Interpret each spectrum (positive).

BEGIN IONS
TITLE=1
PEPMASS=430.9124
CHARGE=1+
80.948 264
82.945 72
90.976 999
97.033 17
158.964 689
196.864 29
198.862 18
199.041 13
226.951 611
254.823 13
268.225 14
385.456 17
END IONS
Reads as inorganic or metal-containing ion. RT 1.2 min.

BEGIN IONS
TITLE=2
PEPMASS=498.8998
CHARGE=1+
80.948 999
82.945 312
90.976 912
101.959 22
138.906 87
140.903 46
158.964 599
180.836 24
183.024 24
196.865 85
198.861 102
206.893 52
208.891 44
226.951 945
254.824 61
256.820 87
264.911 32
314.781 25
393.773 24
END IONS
Reads as inorganic or metal-containing ion. RT 1.2 min.

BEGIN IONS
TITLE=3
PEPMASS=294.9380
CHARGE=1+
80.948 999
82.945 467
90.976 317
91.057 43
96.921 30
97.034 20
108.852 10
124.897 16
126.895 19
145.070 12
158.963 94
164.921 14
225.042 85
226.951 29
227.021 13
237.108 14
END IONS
Reads as inorganic or metal-containing ion. RT 1.2 min.

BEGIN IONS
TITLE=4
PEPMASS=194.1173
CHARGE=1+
58.065 209 C3H8N+ (loss of C8H8O2)
59.073 10
88.076 12
103.039 8
107.049 20
113.963 9
122.081 8
131.974 8
134.852 13
135.044 555 C8H7O2+ (loss of C3H9N)
146.081 18
149.059 8
175.879 7
176.091 6
189.001 6
194.117 999 C11H16NO2+ precursor
END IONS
C11H16NO2+; most likely C11H16NO2 as [M]+. No structure assigned. RT 1.3 min.
Structure candidates for C11H16NO2 [M]+, most likely first: 53% (4-carboxyphenyl)methyl-trimethylazanium, C[N+](C)(C)Cc1ccc(C(=O)O)cc1; 6% (3-carboxyphenyl)methyl-trimethylazanium, C[N+](C)(C)Cc1cccc(C(=O)O)c1; 41% something else

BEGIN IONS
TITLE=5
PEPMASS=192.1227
55.935 45
58.065 56 C3H8N+ (loss of C5H10O4)
70.065 25
73.028 27
74.060 44 C3H8NO+ (loss of C5H10O3)
86.060 35
88.075 52 C4H10NO+ (loss of C4H8O3)
90.947 88
98.096 77 C6H12N+ (loss of C2H6O4)
100.075 30
102.091 40
105.070 32
108.958 30
112.075 229 C6H10NO+ (loss of C2H8O3)
116.107 25
118.086 999 C5H12NO2+ (loss of C3H6O2)
125.961 40
130.086 224 C6H12NO2+ (loss of C2H6O2)
132.102 40
132.958 85
133.065 131
133.966 85
146.117 328 C7H16NO2+ (loss of CH2O2)
150.969 46
151.976 447
156.138 45
160.953 59
161.960 37
163.976 45
163.988 22
168.940 31
174.112 463 C8H16NO3+ (loss of H2O)
174.148 172
178.964 39
179.971 59
192.122 603 C8H18NO4+ precursor
END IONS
C8H18NO4+; most likely C8H17NO4 as [M+H]+. No structure assigned. RT 1.3 min.
Structure candidates for C8H17NO4 [M+H]+, most likely first: 4% CC(C)C(NC(C)C(O)O)C(=O)O; 4% 2-[bis(2-hydroxyethyl)amino]butanoic acid, CCC(C(=O)O)N(CCO)CCO; 4% Mycaminose, CC(O)C(O)C(C(O)C=O)N(C)C; 88% something else

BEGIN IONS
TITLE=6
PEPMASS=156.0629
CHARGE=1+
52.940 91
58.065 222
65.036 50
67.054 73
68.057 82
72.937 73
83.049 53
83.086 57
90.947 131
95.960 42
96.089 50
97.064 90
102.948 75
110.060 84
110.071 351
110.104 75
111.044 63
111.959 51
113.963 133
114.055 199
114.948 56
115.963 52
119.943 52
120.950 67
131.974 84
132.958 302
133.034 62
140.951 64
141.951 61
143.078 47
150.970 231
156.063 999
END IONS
No formula scored well. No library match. RT 1.3 min.

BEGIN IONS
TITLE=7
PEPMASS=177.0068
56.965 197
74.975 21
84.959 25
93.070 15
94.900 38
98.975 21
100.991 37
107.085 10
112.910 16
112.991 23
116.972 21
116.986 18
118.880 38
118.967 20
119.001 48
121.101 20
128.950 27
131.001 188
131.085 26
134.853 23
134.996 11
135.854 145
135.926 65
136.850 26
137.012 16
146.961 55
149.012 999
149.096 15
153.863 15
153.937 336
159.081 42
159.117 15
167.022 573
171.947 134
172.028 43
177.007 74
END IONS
Reads as metal adduct ion. RT 1.3 min.

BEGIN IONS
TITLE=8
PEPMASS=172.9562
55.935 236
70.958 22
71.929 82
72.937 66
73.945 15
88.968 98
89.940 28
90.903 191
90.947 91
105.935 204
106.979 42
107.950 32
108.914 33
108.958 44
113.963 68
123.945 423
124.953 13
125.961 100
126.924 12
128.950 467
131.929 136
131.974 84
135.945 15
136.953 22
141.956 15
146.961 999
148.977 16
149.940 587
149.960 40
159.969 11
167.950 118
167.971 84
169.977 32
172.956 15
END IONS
Reads as inorganic or metal-containing ion. RT 1.3 min.

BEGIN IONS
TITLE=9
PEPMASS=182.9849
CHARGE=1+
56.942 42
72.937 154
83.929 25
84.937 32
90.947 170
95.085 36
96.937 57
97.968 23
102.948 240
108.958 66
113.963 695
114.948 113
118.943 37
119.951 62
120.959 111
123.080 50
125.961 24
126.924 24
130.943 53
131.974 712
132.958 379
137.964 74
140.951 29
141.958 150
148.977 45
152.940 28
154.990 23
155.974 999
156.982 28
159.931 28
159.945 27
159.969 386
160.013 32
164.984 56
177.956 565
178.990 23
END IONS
Reads as inorganic or metal-containing ion. RT 1.3 min.

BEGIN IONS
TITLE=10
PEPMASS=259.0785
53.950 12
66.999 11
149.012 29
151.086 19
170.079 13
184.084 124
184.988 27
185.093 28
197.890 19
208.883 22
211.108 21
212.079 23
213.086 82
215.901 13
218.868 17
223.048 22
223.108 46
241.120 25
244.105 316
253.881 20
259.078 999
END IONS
Composition C9H16NaO7+; not identified further. Another ion of the same compound would help confirm this. RT 1.4 min.

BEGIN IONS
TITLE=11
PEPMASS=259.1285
149.012 37
151.086 15 C8H11N2O+ (loss of C3H8O4)
184.084 86 C8H12N2O3+•
184.988 22
185.092 15 C8H13N2O3+ (loss of C3H6O2)
195.888 19
197.891 15
199.107 15 C9H15N2O3+ (loss of C2H4O2)
207.216 13
208.882 17
212.078 28 C9H12N2O4+•
213.086 57 C9H13N2O4+ (loss of C2H6O)
215.900 17
218.866 18
223.048 23
223.107 33 C11H15N2O3+ (loss of 2 H2O)
226.201 13
236.879 15
241.120 26
244.105 180 C10H16N2O5+•
253.880 18
259.128 999 C11H19N2O5+ precursor
END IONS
C11H19N2O5+; most likely C11H18N2O5 as [M+H]+. No structure assigned. Likely class: Carboxylic acids and derivatives. A better scan would help confirm this. RT 1.4 min.

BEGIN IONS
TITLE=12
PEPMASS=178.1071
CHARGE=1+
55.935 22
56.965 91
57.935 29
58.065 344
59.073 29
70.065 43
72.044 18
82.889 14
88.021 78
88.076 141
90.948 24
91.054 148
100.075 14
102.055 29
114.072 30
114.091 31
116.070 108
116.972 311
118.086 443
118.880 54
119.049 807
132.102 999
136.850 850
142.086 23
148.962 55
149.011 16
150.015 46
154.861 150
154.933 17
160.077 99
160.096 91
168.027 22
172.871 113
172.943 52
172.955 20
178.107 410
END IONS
C7H16NO4+; most likely C7H15NO4 as [M+H]+. No structure assigned. RT 1.4 min.

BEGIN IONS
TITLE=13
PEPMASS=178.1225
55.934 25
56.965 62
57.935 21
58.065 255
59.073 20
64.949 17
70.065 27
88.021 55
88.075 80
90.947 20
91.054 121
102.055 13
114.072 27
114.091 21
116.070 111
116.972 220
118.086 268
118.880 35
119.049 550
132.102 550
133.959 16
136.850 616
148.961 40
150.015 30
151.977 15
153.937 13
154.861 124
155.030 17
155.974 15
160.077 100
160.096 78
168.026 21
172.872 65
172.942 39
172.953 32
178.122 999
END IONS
C11H16NO+; most likely C11H16NO as [M]+. No structure assigned. RT 1.4 min.

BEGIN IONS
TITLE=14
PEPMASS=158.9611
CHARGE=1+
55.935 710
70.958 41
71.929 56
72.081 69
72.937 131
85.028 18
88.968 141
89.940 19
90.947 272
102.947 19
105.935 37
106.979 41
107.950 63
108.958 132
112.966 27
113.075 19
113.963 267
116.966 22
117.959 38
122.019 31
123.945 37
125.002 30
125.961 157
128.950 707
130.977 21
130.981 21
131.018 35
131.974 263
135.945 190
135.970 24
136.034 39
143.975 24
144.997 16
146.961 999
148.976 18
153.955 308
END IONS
Reads as inorganic or metal-containing ion. RT 1.4 min.

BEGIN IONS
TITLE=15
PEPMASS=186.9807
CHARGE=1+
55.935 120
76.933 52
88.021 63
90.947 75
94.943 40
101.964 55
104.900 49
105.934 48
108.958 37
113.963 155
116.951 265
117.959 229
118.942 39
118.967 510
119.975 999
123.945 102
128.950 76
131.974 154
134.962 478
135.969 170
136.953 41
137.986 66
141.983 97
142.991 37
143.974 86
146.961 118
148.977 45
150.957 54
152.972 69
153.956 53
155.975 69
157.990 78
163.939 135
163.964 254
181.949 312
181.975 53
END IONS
Reads as inorganic or metal-containing ion. RT 1.4 min.

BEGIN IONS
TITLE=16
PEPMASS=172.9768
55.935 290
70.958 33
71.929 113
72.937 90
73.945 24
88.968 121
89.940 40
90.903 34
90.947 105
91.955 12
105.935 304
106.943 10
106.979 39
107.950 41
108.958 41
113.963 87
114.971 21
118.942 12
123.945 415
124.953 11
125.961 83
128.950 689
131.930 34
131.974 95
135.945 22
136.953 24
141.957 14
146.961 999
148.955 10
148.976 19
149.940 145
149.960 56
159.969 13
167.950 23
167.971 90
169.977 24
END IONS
Reads as inorganic or metal-containing ion. RT 1.4 min.

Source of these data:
This injection: method: laboratory 16; run type: blank
Data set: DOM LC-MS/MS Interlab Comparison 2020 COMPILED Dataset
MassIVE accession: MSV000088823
